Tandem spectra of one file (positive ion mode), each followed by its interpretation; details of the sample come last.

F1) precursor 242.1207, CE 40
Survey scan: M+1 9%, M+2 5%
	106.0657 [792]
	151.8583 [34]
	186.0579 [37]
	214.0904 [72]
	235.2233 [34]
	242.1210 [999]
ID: Likely formula C12H19NO2S ([M+H]+, ion C12H20NO2S+). A better scan would help confirm this. Retention 14.1 min.
Peaks: m/z 106.0657 C7H8N+; m/z 214.0904 C10H16NO2S+ loss of C2H4; m/z 242.1210 C12H20NO2S+ (precursor)

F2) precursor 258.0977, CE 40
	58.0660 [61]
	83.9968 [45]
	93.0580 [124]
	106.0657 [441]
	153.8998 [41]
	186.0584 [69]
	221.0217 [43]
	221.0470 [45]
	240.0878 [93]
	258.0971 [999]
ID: Mass differences fit H2O to 240.0878. Formula candidates: C11H16NO6+ (59% of fragment height). If right, neutral C11H15NO6, [M+H]+. Assuming C11H16NO6+: peaks explained: 240.0878 C11H14NO5+, 106.0657 C7H8N+, 58.0660 C3H8N+. Retention 14.1 min.

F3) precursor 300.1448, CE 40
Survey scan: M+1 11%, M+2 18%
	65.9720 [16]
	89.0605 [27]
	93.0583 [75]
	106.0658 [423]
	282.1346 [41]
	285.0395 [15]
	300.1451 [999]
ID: Formula candidates: C14H22NO6+ (84% of fragment height). If right, neutral C14H21NO6, [M+H]+. Assuming C14H22NO6+: assigned ions: 282.1346 C14H20NO5+, 106.0658 C7H8N+, 89.0605 C4H9O2+. Retention 14.2 min.

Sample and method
Species: Homo sapiens
Acquired on: Thermo Q Exactive HF hybrid Orbitrap
Strain: A549
Material: A549 cells
Treatment: mock infection (DMEM only)
Time: 4 days
Title: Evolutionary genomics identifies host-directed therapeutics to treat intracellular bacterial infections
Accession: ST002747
